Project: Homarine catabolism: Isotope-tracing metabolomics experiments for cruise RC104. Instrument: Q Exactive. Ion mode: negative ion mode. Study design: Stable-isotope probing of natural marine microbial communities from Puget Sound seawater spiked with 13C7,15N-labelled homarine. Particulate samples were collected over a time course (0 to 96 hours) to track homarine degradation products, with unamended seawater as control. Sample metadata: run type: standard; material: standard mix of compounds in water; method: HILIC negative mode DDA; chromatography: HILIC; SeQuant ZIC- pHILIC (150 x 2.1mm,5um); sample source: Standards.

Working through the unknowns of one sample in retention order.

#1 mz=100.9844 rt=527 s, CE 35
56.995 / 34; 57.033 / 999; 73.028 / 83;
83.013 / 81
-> Not annotated. The spectrum may be mixed.

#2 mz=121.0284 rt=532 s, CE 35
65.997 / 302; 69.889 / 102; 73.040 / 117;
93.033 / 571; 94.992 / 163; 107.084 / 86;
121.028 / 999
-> Losses from the precursor: CO to 93.033.

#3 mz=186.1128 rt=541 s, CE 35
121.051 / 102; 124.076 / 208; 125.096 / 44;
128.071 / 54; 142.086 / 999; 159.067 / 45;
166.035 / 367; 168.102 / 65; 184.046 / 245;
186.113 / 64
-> Likely formula C9H17NO3 ([M-H]-, ion C9H16NO3-).
Assigned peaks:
- m/z 124.076 C7H10NO- (loss of C2H6O2)
- m/z 125.096 C8H13O- (loss of CH3NO2)
- m/z 128.071 C6H10NO2- (loss of C3H6O)
- m/z 142.086 C7H12NO2- (loss of C2H4O)
- m/z 168.102 C9H14NO2- (loss of H2O)
- m/z 186.113 C9H16NO3- precursor

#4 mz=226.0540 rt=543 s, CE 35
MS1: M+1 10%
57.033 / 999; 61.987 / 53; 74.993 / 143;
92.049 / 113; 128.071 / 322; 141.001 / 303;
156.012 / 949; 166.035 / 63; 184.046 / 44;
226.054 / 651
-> Tentatively N-(3-oxobutyl)benzenesulfonamide, CC(=O)CCNS(=O)(=O)c1ccccc1 (C10H13NO3S, [M-H]-). Class: Benzene and substituted derivatives.
Structure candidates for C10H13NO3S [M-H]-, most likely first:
- 0.52 N-(3-oxobutyl)benzenesulfonamide, CC(=O)CCNS(=O)(=O)c1ccccc1
- 0.03 CC(C=O)CNS(=O)(=O)c1ccccc1 (in silico)
- 0.45 not listed
Assigned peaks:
- m/z 57.033 C3H5O- (loss of C7H7NO2S)
- m/z 92.049 C6H6N- (loss of C4H6O3S)
- m/z 128.071 C6H10NO2- (loss of C4H2OS)
- m/z 141.001 C6H5O2S- (loss of C4H7NO)
- m/z 156.012 C6H6NO2S- (loss of C4H6O)
- m/z 226.054 C10H12NO3S- precursor

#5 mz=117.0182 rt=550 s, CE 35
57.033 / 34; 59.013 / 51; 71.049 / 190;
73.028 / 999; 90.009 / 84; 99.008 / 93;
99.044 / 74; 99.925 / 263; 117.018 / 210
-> Losses from the precursor: CO2 to 73.028. Tentative formulas, best first: C4H5O4- (score 0.85, explains 45%). Assuming C4H5O4-: fragment formulas: 99.008 C4H3O3-, 73.028 C3H5O2-, 59.013 C2H3O2-. The spectrum may be mixed.

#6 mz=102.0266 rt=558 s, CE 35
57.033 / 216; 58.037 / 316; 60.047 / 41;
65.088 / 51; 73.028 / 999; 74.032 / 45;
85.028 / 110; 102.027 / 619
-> Losses from the precursor: CO2 to 58.037. The spectrum may be mixed.

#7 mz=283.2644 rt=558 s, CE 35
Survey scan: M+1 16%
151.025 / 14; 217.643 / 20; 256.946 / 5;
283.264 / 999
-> Best ion formula, uncertain: C18H35O2-. This scan alone may not settle the call.

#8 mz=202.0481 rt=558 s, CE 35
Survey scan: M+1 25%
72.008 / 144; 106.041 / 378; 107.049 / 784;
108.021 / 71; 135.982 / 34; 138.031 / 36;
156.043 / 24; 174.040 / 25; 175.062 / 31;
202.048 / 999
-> Fragments with one fitting formula: 72.008 C2H2NO2-.

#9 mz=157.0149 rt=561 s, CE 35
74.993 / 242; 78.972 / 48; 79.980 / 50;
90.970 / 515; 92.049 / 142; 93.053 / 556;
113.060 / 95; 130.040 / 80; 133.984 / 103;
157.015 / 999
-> No confident match or formula. The spectrum may be mixed.

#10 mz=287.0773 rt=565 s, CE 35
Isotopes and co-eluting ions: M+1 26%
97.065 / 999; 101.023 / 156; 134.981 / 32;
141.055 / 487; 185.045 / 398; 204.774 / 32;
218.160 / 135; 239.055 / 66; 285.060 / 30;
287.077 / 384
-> Tentative formulas, best first: C12H15O8- (score 0.86, explains 73%); C13H11N4O4- (score 0.10, explains 73%). Top candidate: [M-H]- of C12H16O8. Assuming C12H15O8-: main product ions: 239.055 C11H11O6-, 185.045 C8H9O5-, 141.055 C7H9O3-, 101.023 C4H5O3-, 97.065 C6H9O-.

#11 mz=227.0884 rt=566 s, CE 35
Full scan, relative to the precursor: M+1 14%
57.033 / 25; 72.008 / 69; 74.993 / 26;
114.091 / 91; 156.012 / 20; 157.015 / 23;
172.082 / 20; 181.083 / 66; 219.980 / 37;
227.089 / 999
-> Fragments with one fitting formula: 57.033 C3H5O-. Tentative formulas, best first: C7H19N2O2S2- (score 0.19, explains 42%).

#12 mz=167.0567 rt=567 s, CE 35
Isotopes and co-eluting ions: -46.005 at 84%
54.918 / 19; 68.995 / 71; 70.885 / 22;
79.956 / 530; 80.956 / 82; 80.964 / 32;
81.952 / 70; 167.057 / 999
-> Reads as inorganic or metal-containing ion.

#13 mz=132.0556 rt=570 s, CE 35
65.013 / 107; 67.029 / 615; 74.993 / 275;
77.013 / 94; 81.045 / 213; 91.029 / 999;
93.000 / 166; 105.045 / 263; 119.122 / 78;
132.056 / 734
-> Losses from the precursor: HCN to 105.045. Tentative formulas, best first: C7H6N3- (score 0.76, explains 68%). Top candidate: [M-H]- of C7H7N3. Assuming C7H6N3-: peaks explained: 105.045 C6H5N2-, 91.029 C5H3N2-, 77.013 C4HN2-, 67.029 C3H3N2-, 65.013 C3HN2-.

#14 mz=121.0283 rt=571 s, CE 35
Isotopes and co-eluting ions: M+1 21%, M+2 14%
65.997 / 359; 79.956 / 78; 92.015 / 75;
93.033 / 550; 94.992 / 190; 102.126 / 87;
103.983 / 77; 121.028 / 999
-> Best ion formula, uncertain: C7H5O2-. This scan alone may not settle the call.

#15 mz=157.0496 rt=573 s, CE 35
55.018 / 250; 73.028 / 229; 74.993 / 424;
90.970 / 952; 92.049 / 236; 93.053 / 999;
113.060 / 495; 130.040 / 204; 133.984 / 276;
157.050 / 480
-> Best ion formula, uncertain: C7H9O4-. This ion alone may not settle the call. The spectrum may be mixed.
